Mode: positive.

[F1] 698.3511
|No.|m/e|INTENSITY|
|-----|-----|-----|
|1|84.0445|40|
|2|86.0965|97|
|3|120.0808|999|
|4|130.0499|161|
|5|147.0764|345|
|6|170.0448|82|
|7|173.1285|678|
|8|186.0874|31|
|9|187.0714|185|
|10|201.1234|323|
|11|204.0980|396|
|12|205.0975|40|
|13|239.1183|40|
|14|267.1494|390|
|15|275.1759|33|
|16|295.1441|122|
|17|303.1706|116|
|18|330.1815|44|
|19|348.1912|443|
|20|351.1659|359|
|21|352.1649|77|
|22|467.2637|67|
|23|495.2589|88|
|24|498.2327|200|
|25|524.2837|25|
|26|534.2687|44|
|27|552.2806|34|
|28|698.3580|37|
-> By mass alone: 173.1285 C8H17N2O2+, 147.0764 C5H11N2O3+, 130.0499 C5H8NO3+, 120.0808 C8H10N+, 86.0965 C5H12N+. Often a marker: 120.0808 (phenylalanine immonium); isomers are possible. Formula: undetermined. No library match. Elutes at 4.9 min.

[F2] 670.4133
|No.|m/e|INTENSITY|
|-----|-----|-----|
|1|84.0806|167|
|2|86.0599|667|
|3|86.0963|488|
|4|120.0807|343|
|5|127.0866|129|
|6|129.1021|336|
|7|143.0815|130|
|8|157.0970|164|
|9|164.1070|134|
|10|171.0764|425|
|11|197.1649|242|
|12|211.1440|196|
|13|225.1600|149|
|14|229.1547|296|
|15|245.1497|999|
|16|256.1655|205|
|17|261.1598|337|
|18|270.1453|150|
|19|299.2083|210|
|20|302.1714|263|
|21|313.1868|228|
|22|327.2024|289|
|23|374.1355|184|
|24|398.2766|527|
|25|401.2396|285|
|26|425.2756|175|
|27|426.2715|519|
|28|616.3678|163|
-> By mass alone: 171.0764 C7H11N2O3+, 164.1070 C10H14NO+, 157.0970 C7H13N2O2+, 143.0815 C6H11N2O2+, 129.1021 C6H13N2O+, 127.0866 C6H11N2O+, 120.0807 C8H10N+, 86.0963 C5H12N+, 86.0599 C4H8NO+, 84.0806 C5H10N+. Often a marker: 120.0807 (phenylalanine immonium), 86.0963 (leucine or isoleucine immonium), 84.0806 (lysine or pipecolate immonium); isomers are possible. Candidate ion formulas, none certain: C31H56N7O9+, score 0.09. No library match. Elutes at 4.9 min.

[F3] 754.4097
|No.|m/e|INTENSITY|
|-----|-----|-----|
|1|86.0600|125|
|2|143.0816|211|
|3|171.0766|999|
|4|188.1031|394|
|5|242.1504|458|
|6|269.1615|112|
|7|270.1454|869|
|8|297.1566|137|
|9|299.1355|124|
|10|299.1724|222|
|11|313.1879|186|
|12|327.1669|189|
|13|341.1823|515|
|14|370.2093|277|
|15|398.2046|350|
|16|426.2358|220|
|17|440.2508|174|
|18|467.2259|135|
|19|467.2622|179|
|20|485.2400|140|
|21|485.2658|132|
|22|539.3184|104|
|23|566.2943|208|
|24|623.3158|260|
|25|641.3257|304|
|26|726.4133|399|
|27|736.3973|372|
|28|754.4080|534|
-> Neutral losses: H2O to 736.3973, CO to 726.4133. By mass alone: 171.0766 C7H11N2O3+, 143.0816 C6H11N2O2+, 86.0600 C4H8NO+. Candidate ion formulas, none certain: C33H56N9O11+, score 0.16. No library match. Elutes at 5.0 min.

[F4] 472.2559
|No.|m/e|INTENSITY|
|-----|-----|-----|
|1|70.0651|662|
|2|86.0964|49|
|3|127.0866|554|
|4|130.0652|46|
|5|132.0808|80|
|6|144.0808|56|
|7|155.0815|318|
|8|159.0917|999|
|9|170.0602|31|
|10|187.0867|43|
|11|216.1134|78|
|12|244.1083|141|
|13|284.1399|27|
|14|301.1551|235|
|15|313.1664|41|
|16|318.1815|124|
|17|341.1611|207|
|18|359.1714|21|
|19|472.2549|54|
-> [M+H]+ of C24H33N5O5; a weak lead is CC(C)CC(NC(=O)C(Cc1c[nH]c2ccccc12)NC(=O)C1CCCN1C(=O)CN)C(=O)O or something close to it. Likely class: Polypeptides. Elutes at 4.9 min.
Structure candidates for C24H33N5O5 [M+H]+, most likely first: CC(C)CC(NC(=O)C(Cc1c[nH]c2ccccc12)NC(=O)C1CCCN1C(=O)CN)C(=O)O (6%); CCC(C)C(NC(=O)C(Cc1c[nH]c2ccccc12)NC(=O)C1CCCN1C(=O)CN)C(=O)O (in silico) (4%); none of these (90%)
Fragment ions: m/z 472.2549 C24H34N5O5+ precursor; m/z 341.1611 C18H21N4O3+; m/z 318.1815 C17H24N3O3+; m/z 313.1664 C17H21N4O2+; m/z 301.1551 C17H21N2O3+; m/z 244.1083 C13H14N3O2+; m/z 216.1134 C12H14N3O+; m/z 187.0867 C11H11N2O+; m/z 159.0917 C10H11N2+; m/z 155.0815 C7H11N2O2+; m/z 144.0808 C10H10N+; m/z 132.0808 C9H10N+; m/z 130.0652 C9H8N+; m/z 127.0866 C6H11N2O+; m/z 86.0964 C5H12N+; m/z 70.0651 C4H8N+

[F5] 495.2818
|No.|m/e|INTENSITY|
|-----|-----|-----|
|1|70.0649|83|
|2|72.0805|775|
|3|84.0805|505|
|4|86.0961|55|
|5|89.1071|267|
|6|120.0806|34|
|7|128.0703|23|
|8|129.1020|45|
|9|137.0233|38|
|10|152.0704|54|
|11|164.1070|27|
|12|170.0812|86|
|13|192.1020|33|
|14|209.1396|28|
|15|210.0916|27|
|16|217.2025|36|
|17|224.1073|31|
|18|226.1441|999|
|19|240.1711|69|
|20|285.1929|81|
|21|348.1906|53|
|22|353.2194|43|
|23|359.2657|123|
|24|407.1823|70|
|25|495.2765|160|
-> By mass alone: 170.0812 C8H12NO3+, 152.0704 C8H10NO2+, 89.1071 C4H13N2+, 86.0961 C5H12N+, 84.0805 C5H10N+, 72.0805 C4H10N+, 70.0649 C4H8N+. Often a marker: 84.0805 (lysine or pipecolate immonium); isomers are possible. Candidate ion formulas, none certain: C24H39N4O7+, score 0.32. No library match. Elutes at 4.9 min.

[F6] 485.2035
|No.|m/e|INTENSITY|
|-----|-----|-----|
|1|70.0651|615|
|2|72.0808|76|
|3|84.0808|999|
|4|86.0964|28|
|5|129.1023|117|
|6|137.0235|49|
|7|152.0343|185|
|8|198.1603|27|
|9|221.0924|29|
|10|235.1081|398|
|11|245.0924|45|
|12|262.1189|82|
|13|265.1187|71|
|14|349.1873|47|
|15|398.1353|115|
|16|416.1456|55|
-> Best ion formula, uncertain: C24H29N4O7+. Elutes at 4.9 min.
Fragment ions: m/z 416.1456 C20H22N3O7+ (loss of C4H7N); m/z 398.1353 C20H20N3O6+ (loss of C4H9NO); m/z 349.1873 C17H25N4O4+; m/z 265.1187 C13H17N2O4+; m/z 262.1189 C13H16N3O3+; m/z 245.0924 C13H13N2O3+; m/z 235.1081 C12H15N2O3+; m/z 152.0343 C7H6NO3+; m/z 137.0235 C7H5O3+; m/z 129.1023 C6H13N2O+; m/z 84.0808 C5H10N+; m/z 72.0808 C4H10N+; m/z 70.0651 C4H8N+

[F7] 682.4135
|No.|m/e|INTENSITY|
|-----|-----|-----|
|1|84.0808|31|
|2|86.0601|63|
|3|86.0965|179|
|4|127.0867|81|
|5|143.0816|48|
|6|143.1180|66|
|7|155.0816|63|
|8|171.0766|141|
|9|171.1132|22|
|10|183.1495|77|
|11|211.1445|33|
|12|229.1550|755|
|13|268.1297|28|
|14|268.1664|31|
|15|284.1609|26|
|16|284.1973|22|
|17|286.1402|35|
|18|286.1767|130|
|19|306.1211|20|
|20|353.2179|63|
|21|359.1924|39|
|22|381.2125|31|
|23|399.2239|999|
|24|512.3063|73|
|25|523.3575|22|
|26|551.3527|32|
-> C32H56N7O9+; most likely C32H55N7O9 as [M+H]+. No structure assigned. Elutes at 4.9 min.
Fragment ions: m/z 512.3063 C24H42N5O7+; m/z 399.2239 C18H31N4O6+; m/z 229.1550 C11H21N2O3+; m/z 183.1495 C10H19N2O+; m/z 171.0766 C7H11N2O3+; m/z 155.0816 C7H11N2O2+; m/z 143.1180 C7H15N2O+; m/z 143.0816 C6H11N2O2+; m/z 127.0867 C6H11N2O+; m/z 86.0965 C5H12N+; m/z 86.0601 C4H8NO+

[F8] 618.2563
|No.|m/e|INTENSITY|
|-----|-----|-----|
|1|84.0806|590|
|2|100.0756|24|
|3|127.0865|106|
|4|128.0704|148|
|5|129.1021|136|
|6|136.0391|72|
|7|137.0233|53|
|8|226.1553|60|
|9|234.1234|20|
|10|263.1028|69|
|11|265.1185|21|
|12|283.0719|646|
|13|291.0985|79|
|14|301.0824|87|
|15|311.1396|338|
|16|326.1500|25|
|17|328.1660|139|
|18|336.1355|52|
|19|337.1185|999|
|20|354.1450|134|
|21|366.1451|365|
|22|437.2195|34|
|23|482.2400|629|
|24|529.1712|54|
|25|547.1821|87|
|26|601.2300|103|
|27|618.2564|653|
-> Neutral losses: NH3 to 601.2300. By mass alone: 129.1021 C6H13N2O+, 128.0704 C6H10NO2+, 127.0865 C6H11N2O+, 84.0806 C5H10N+. Often a marker: 84.0806 (lysine or pipecolate immonium); isomers are possible. Candidate ion formulas, none certain: C32H36N5O8+, score 0.34. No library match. Elutes at 4.9 min.

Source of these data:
Organism: Burkholderia
MS platform: Orbitrap ID-X
This injection: medium: 2S4G; extract: butanol; method: Orbitrap ID-X LC-MS/MS
Data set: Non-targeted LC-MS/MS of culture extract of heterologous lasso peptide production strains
